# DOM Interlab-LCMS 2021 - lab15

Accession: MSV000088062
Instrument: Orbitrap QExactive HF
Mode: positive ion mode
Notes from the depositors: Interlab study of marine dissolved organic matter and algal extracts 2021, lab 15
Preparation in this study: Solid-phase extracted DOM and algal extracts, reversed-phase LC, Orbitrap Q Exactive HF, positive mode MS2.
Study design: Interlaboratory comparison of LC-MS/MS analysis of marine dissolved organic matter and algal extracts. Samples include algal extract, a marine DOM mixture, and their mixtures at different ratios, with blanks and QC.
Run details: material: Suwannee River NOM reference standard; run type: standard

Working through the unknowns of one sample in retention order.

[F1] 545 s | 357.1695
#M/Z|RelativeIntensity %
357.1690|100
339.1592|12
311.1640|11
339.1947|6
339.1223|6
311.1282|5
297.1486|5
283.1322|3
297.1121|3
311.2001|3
Losses from the precursor: H2O to 339.1592, C2H6O to 311.1282, C2H4O2 to 297.1486. Formula: undetermined. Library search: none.

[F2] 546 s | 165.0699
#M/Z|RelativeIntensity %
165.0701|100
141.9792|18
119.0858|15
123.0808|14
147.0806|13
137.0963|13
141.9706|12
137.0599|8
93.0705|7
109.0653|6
Formula: undetermined. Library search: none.

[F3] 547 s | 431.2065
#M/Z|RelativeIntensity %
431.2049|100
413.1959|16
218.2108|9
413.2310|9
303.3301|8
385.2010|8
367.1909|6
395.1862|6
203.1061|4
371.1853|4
Losses from the precursor: 2 H2O to 395.1862, CH2O2 + H2O to 367.1909. Formula: undetermined. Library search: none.

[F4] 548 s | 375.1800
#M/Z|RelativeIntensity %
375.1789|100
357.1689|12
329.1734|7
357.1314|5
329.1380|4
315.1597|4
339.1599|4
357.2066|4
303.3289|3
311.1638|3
Losses from the precursor: 2 H2O to 339.1599, C2H4O2 to 315.1597. Formula: undetermined. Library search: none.

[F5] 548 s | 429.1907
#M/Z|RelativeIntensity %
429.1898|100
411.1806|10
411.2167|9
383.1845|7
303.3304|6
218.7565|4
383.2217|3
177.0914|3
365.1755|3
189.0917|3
Losses from the precursor: CH2O2 + H2O to 365.1755. Formula: undetermined. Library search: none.

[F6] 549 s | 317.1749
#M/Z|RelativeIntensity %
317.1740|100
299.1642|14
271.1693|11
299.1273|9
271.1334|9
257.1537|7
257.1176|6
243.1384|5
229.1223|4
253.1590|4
Losses from the precursor: C2H6O to 271.1334, CH2O2 + H2O to 253.1590. Formula: undetermined. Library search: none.

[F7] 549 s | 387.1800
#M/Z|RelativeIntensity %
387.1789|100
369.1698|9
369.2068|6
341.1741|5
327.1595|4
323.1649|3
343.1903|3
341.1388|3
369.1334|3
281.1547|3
Losses from the precursor: C2H6O to 341.1388, C2H4O2 to 327.1595, CH2O2 + H2O to 323.1649. Formula: undetermined. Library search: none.

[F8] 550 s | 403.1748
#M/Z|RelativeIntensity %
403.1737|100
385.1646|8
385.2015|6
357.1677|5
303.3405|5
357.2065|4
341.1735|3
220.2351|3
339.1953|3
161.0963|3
Formula: undetermined. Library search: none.

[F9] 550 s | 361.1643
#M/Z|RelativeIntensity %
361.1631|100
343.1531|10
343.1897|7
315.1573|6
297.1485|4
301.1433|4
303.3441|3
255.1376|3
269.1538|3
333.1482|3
Losses from the precursor: C2H4O2 to 301.1433, CH2O2 + H2O to 297.1485. Formula: undetermined. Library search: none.

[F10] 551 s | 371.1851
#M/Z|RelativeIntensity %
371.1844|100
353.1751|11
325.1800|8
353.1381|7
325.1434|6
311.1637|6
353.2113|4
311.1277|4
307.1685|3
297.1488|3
Losses from the precursor: H2O to 353.1751, CH2O2 to 325.1800. Formula: undetermined. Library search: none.

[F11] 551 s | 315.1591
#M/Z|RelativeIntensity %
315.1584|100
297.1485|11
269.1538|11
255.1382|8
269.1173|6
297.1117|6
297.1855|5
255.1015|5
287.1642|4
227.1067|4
Losses from the precursor: CH2O2 to 269.1538, C2H6O to 269.1173, C2H4O2 to 255.1382. Formula: undetermined. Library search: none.

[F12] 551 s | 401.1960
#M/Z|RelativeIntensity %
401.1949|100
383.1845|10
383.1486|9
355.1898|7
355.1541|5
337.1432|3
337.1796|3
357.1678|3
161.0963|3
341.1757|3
Losses from the precursor: C2H4O2 to 341.1757. Formula: undetermined. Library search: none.

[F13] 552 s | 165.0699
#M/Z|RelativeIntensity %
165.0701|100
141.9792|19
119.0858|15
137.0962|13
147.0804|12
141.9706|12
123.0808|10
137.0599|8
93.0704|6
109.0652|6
Tentative composition C13H9+.

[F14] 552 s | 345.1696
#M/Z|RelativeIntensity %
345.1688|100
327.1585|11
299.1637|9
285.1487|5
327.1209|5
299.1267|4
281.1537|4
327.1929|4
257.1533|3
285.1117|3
Losses from the precursor: C2H4O2 to 285.1487, CH2O2 + H2O to 281.1537. Formula: undetermined. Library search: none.

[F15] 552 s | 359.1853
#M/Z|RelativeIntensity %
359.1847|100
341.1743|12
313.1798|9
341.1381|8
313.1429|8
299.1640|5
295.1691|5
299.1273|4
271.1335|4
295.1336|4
Composition C21H27O5+; not identified further.

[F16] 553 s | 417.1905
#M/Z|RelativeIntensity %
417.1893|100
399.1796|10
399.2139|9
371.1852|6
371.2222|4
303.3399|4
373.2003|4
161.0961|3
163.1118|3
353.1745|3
Formula: undetermined. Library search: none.

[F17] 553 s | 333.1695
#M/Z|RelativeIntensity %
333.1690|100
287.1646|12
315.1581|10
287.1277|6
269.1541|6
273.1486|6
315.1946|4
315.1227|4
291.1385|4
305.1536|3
Losses from the precursor: CH2O2 to 287.1646, C2H6O to 287.1277, C2H4O2 to 273.1486, CH2O2 + H2O to 269.1541. Formula: undetermined. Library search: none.

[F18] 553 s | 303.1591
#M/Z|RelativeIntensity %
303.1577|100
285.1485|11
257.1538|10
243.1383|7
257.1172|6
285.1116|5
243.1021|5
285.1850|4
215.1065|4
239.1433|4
Losses from the precursor: CH2O2 to 257.1538, C2H6O to 257.1172, C2H4O2 to 243.1383, CH2O2 + H2O to 239.1433. Formula: undetermined. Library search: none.

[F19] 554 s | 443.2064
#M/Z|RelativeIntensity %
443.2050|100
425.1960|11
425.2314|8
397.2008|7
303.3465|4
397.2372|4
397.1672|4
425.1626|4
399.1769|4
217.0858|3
Losses from the precursor: C2H6O to 397.1672. Formula: undetermined. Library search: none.

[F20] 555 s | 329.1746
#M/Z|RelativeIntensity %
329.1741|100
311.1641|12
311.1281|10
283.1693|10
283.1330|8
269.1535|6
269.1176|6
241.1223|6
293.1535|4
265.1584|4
Losses from the precursor: CH2O2 to 283.1693, C2H6O to 283.1330, C2H4O2 to 269.1535. Formula: undetermined. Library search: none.

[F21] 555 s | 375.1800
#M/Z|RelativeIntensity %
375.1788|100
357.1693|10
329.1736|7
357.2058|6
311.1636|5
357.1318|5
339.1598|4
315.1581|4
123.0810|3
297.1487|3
Losses from the precursor: 2 H2O to 339.1598. Low-mass fragments fit 123.0810 C8H11O+. Formula: undetermined. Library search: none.

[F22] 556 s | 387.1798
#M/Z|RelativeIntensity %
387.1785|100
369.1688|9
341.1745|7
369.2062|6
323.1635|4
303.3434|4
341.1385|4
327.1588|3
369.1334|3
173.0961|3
Losses from the precursor: C2H6O to 341.1385. Formula: undetermined. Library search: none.

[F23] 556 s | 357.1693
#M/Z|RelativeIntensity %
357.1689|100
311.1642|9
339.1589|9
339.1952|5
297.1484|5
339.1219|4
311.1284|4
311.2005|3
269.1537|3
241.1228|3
Losses from the precursor: CH2O2 to 311.1642, C2H6O to 311.1284, C2H4O2 to 297.1484. Formula: undetermined. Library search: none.

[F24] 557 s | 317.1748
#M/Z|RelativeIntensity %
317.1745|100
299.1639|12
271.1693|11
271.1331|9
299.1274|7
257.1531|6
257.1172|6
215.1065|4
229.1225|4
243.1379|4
Composition C19H25O4+; not identified further.

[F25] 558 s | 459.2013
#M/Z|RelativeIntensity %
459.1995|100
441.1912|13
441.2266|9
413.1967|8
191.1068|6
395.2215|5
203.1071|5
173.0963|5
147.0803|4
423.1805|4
Losses from the precursor: CH2O2 to 413.1967. Formula: undetermined. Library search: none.

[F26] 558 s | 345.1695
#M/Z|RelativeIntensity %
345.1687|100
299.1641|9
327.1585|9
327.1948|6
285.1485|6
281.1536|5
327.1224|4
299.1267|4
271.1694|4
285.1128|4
Losses from the precursor: CH2O2 to 299.1641, C2H4O2 to 285.1485, CH2O2 + H2O to 281.1536, C2H2O3 to 271.1694. Formula: undetermined. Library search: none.

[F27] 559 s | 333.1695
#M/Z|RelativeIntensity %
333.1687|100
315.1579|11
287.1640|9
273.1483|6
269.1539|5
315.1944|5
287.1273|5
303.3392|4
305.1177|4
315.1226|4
Losses from the precursor: CH2O2 + H2O to 269.1539. Formula: undetermined. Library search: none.

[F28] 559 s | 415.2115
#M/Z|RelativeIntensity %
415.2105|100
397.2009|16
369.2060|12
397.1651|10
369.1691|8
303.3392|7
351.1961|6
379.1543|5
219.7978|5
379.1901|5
Losses from the precursor: CH2O2 + H2O to 351.1961. Formula: undetermined. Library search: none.

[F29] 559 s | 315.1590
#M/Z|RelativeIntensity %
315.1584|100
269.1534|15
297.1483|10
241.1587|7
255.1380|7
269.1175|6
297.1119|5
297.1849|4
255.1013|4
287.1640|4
Losses from the precursor: C2H6O to 269.1175, C2H4O2 to 255.1380, C2H2O3 to 241.1587. Formula: undetermined. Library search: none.

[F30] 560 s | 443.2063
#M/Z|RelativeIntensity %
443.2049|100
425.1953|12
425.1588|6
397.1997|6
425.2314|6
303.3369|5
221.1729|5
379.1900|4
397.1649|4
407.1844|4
Losses from the precursor: C2H6O to 397.1649. Formula: undetermined. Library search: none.

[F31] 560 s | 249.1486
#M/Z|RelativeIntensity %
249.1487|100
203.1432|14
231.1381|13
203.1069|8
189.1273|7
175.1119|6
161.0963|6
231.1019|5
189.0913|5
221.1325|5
Likely formula C15H20O3 ([M+H]+, ion C15H21O3+).
Annotated peaks: 161.0963 C11H13O+; 175.1119 C12H15O+; 189.0913 C12H13O2+; 189.1273 C13H17O+; 203.1069 C13H15O2+; 203.1432 C14H19O+; 231.1381 C15H19O2+; 249.1487 C15H21O3+ (precursor)

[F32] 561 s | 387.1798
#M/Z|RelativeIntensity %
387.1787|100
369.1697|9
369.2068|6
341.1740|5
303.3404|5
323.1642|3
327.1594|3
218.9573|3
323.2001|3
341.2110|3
Losses from the precursor: H2O to 369.1697, C2H4O2 to 327.1594, CH2O2 + H2O to 323.1642. Formula: undetermined. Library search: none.

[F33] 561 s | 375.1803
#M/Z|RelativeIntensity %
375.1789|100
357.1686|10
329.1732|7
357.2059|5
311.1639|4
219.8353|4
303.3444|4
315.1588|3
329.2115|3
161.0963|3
Formula: undetermined. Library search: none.

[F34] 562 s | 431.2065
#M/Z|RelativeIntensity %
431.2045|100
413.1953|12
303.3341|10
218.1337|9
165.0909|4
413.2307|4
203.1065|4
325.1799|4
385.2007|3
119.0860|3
Low-mass fragments fit 119.0860 C9H11+. Formula: undetermined. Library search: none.
